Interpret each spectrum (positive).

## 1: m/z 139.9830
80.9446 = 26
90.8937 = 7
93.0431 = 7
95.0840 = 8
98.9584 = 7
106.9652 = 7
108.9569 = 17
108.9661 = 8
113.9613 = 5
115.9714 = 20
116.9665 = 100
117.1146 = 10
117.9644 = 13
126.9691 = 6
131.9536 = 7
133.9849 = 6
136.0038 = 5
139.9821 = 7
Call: Reads as inorganic or metal-containing ion. Confidence 0.80. RT = 158 s

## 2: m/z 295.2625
55.0561 = 6
81.0747 = 5
83.0856 = 4 C6H11+
85.0277 = 100 C4H5O2+
93.0702 = 7 C7H9+
95.0855 = 9 C7H11+
97.0994 = 7
111.1182 = 4
113.0589 = 6 C6H9O2+
137.0864 = 5
166.9910 = 4
195.9530 = 10
226.8997 = 6
251.2416 = 7
265.9088 = 5
276.2782 = 6
293.2463 = 8
Call: Tentative composition C19H35O2+. Confidence 0.89. RT = 160 s.
Chance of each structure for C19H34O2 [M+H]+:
- 10% 6-methyl-2-tridecyl-2,3-dihydropyran-4-one, CCCCCCCCCCCCCC1CC(=O)C=C(C)O1
- 4% propan-2-yl 3,8,11-trimethyltrideca-2,4-dienoate, CCC(C)CCC(C)CCC=CC(C)=CC(=O)OC(C)C
- 3% ethyl 3,8,11,12-tetramethyltrideca-2,4-dienoate, CCOC(=O)C=C(C)C=CCCC(C)CCC(C)C(C)C
- 3% propan-2-yl 3,8,12-trimethyltrideca-2,4-dienoate, CC(C=CCCC(C)CCCC(C)C)=CC(=O)OC(C)C
- 80% other

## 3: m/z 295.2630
67.0571 = 11
79.0539 = 6 C6H7+
85.0279 = 100 C4H5O2+
86.0311 = 6
97.1059 = 6
109.1009 = 8 C8H13+
111.9619 = 8
113.0587 = 9
121.1028 = 7
125.1353 = 7
137.1370 = 7
219.0672 = 10
219.2104 = 7 C16H27+ (loss of C3H8O2)
233.2219 = 7
251.0539 = 8
277.2551 = 6
293.2498 = 11
295.2587 = 42
Call: Tentative composition C19H35O2+. Confidence 0.86. RT = 161 s.
Chance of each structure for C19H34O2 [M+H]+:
- 7% 6-methyl-2-tridecyl-2,3-dihydropyran-4-one, CCCCCCCCCCCCCC1CC(=O)C=C(C)O1
- 3% Sterculic acid, CCCCCCCCC1=C(CCCCCCCC(=O)O)C1
- 90% other

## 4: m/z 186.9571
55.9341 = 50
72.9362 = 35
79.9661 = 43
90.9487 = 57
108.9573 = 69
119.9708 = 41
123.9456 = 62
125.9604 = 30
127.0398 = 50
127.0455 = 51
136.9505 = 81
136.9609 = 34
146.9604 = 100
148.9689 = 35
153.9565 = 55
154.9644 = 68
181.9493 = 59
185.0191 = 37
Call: Reads as inorganic or metal-containing ion. Confidence 0.65. RT = 161 s

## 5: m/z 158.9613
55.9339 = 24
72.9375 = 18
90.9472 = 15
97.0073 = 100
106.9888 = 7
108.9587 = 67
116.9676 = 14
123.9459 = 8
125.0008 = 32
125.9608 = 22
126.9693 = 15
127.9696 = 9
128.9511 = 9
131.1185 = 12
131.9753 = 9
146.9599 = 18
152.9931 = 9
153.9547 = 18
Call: Reads as inorganic or metal-containing ion. Confidence 0.80. RT = 164 s

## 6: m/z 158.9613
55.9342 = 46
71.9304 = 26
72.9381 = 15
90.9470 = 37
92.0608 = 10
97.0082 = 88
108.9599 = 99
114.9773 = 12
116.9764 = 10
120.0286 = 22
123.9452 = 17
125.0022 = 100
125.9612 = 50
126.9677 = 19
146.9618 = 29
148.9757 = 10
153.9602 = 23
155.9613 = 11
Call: Reads as inorganic or metal-containing ion. Confidence 0.80. RT = 165 s

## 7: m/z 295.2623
81.0685 = 7
84.9593 = 5
85.0284 = 100 C4H5O2+
86.0314 = 6
95.0846 = 8 C7H11+
105.0745 = 5
113.0629 = 8
118.9754 = 7
135.0791 = 4
137.1342 = 5
182.8983 = 6
192.8865 = 5
231.2154 = 5
256.0068 = 7
267.8452 = 5
293.2404 = 11
293.2530 = 5
295.2605 = 38 C19H35O2+ precursor
Call: Likely formula C19H34O2 ([M+H]+, ion C19H35O2+). Confidence 0.73. RT = 165 s.
Chance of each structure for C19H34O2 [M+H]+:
- 14% 6-methyl-2-tridecyl-2,3-dihydropyran-4-one, CCCCCCCCCCCCCC1CC(=O)C=C(C)O1
- 4% butan-2-yl (2E,4E)-3,7,11-trimethyldodeca-2,4-dienoate, CCC(C)OC(=O)C=C(C)C=CCC(C)CCCC(C)C
- 4% propan-2-yl 3,7,10,11-tetramethyldodeca-2,4-dienoate, CC(C=CCC(C)CCC(C)C(C)C)=CC(=O)OC(C)C
- 78% other

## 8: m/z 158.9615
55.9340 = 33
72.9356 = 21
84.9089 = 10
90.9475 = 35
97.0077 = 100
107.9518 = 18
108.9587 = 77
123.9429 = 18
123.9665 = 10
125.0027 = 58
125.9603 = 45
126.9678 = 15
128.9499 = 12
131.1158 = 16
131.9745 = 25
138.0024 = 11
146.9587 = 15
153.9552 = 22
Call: Reads as inorganic or metal-containing ion. Confidence 0.80. RT = 166 s

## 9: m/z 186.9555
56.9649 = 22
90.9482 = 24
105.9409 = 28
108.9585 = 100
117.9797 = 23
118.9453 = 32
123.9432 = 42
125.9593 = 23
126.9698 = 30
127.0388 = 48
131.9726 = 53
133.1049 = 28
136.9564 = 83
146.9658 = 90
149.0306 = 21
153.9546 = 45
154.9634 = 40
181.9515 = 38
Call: Reads as inorganic or metal-containing ion. Confidence 0.65. RT = 166 s

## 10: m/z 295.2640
55.0556 = 13
81.0720 = 10
85.0284 = 100 C4H5O2+
97.1014 = 6 C7H13+
109.0990 = 10
113.0618 = 16
113.9659 = 5
121.1014 = 9 C9H13+
135.1227 = 6
138.0802 = 5
138.9938 = 5
140.0780 = 5
146.9589 = 5
165.0574 = 9
203.9458 = 8
288.8631 = 7
293.2511 = 13
295.2635 = 33 C19H35O2+ precursor
Call: The ion is C19H35O2+. A better scan would help confirm this. Confidence 0.92. RT = 167 s

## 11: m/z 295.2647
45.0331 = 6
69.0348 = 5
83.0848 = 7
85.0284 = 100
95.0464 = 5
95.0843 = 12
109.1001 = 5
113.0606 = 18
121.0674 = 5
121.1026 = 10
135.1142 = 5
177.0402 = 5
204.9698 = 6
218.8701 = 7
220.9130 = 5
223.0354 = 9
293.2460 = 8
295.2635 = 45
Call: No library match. No confident formula. Low-mass fragments fit 113.0606 C6H9O2+, 85.0284 C4H5O2+, 83.0848 C6H11+, 45.0331 C2H5O+. RT = 168 s

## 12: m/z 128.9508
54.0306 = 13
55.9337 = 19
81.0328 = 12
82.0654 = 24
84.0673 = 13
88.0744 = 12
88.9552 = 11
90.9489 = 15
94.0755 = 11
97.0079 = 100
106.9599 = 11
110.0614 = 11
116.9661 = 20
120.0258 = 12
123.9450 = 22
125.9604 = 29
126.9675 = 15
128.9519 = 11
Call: Tentative composition C2H3Cl2O2+. A better scan would help confirm this. Much of the strong signal is not assigned to this ion. RT = 169 s

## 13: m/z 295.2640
57.0692 = 7 C4H9+
59.0518 = 6
81.0732 = 6
83.0863 = 10 C6H11+
85.0283 = 100 C4H5O2+
86.0309 = 7
97.0643 = 15 C6H9O+
97.0993 = 8
107.0855 = 6 C8H11+
113.0597 = 9 C6H9O2+
123.1183 = 7
135.1178 = 6 C10H15+
188.0203 = 6
219.2196 = 6
248.9581 = 6
269.9353 = 7
293.2463 = 8
295.2609 = 27 C19H35O2+ precursor
Call: The ion is C19H35O2+. A better scan would help confirm this. Confidence 0.92. RT = 170 s

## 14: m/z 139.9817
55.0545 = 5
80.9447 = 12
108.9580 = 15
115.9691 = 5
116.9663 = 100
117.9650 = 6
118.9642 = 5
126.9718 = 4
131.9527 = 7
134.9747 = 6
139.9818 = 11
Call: Reads as inorganic or metal-containing ion. Confidence 0.65. RT = 170 s

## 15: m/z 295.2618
55.0180 = 4 C3H3O+
85.0284 = 100 C4H5O2+
87.0324 = 4
97.0632 = 6
97.1017 = 6 C7H13+
105.0681 = 5
109.1002 = 8 C8H13+
111.0258 = 5
113.0594 = 8 C6H9O2+
119.0872 = 5
121.0999 = 4
219.2065 = 4
231.1590 = 5
272.8893 = 6
277.2004 = 4
293.2458 = 7
293.2608 = 7
295.2637 = 35
Call: The ion is C19H35O2+. A better scan would help confirm this. Confidence 0.92. RT = 173 s

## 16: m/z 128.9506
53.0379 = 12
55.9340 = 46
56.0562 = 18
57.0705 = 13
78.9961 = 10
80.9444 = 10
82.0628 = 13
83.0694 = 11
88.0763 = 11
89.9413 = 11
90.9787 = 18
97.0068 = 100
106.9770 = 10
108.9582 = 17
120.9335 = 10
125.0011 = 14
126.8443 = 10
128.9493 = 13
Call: Tentative composition C2H3Cl2O2+. A better scan would help confirm this. Much of the strong signal is not assigned to this ion. RT = 174 s

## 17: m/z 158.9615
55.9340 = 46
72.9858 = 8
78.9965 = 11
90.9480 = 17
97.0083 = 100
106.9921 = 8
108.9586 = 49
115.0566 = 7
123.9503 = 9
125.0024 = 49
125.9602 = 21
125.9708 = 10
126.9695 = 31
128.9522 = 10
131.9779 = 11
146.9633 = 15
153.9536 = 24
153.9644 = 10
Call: Reads as inorganic or metal-containing ion. Confidence 0.80. RT = 177 s

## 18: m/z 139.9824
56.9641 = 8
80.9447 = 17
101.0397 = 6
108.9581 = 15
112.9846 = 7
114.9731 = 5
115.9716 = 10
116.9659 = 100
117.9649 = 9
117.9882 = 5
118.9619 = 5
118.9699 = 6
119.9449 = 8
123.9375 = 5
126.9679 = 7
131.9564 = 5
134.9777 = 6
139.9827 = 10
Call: Reads as inorganic or metal-containing ion. Confidence 0.65. RT = 177 s

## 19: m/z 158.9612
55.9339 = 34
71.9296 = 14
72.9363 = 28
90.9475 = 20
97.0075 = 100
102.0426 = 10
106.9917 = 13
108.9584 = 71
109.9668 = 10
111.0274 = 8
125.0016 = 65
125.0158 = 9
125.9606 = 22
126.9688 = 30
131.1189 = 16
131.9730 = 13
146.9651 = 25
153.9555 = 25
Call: Reads as inorganic or metal-containing ion. Confidence 0.80. RT = 178 s

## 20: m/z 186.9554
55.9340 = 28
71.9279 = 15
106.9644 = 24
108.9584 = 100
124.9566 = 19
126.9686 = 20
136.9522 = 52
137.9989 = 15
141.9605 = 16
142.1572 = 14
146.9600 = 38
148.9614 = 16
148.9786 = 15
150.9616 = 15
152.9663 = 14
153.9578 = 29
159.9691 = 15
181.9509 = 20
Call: Reads as inorganic or metal-containing ion. Confidence 0.65. RT = 178 s

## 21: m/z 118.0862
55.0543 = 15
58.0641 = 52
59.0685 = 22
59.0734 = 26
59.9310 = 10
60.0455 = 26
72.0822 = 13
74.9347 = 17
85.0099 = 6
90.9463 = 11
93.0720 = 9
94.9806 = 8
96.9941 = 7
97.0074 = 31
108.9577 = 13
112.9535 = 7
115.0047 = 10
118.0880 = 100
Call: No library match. No confident formula. Losses from the precursor: C2H4O2 to 58.0641. Low-mass fragments fit 55.0543 C4H7+. RT = 179 s

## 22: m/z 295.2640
69.0706 = 5 C5H9+
85.0281 = 100 C4H5O2+
85.0869 = 5
86.0347 = 8
91.0554 = 8
95.0888 = 5
97.0669 = 7
111.1157 = 5
113.0587 = 8 C6H9O2+
184.0788 = 5
194.9936 = 10
196.9738 = 6
215.1898 = 7
230.9363 = 7
235.2516 = 9
254.9657 = 5
293.2411 = 8
295.2615 = 48 C19H35O2+ precursor
Call: Tentative composition C19H35O2+. A better scan would help confirm this. Confidence 0.89. RT = 179 s

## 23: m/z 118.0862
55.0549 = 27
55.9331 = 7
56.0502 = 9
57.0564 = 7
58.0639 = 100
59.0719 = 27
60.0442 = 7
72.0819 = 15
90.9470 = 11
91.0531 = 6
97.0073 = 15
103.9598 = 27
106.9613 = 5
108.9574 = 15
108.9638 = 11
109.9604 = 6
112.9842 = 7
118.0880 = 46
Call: The ion is C5H12NO2+. RT = 180 s

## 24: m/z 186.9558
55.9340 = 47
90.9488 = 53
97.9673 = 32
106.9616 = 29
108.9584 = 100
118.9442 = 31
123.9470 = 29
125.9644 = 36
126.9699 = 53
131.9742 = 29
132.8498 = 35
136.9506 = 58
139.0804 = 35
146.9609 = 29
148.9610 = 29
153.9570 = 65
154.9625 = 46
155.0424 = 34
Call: Reads as inorganic or metal-containing ion. Confidence 0.65. RT = 180 s

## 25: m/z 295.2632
78.0444 = 6
81.0686 = 5
85.0281 = 100 C4H5O2+
93.0702 = 5 C7H9+
95.0873 = 6
109.1011 = 5 C8H13+
113.0607 = 15
119.0885 = 6
135.1121 = 6
139.0779 = 5
179.0910 = 5
181.1620 = 5
251.2345 = 13
253.2586 = 7
253.8841 = 11
277.1119 = 6
293.2504 = 6
295.2626 = 34 C19H35O2+ precursor
Call: Likely formula C19H34O2 ([M+H]+, ion C19H35O2+). Confidence 0.71. RT = 181 s.
Chance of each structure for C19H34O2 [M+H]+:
- 10% 6-methyl-2-tridecyl-2,3-dihydropyran-4-one, CCCCCCCCCCCCCC1CC(=O)C=C(C)O1
- 5% butan-2-yl (2E,4E)-3,7,11-trimethyldodeca-2,4-dienoate, CCC(C)OC(=O)C=C(C)C=CCC(C)CCCC(C)C
- 4% propan-2-yl 3,7,10,11-tetramethyldodeca-2,4-dienoate, CC(C=CCC(C)CCC(C)C(C)C)=CC(=O)OC(C)C
- 4% propan-2-yl 3,8,11-trimethyltrideca-2,4-dienoate, CCC(C)CCC(C)CCC=CC(C)=CC(=O)OC(C)C
- 3% propan-2-yl 3,8,12-trimethyltrideca-2,4-dienoate, CC(C=CCCC(C)CCCC(C)C)=CC(=O)OC(C)C
- 74% other

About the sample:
Species: Dictyotales
Instrument: UHPLC-ESI-MS qTof
Study design: Metabolomic profiles of a worldwide collection of brown algae of the order Dictyotales were acquired to link chemistry to phylogeny and environment. Runs are individual algal specimens plus methanol blanks.
Preparation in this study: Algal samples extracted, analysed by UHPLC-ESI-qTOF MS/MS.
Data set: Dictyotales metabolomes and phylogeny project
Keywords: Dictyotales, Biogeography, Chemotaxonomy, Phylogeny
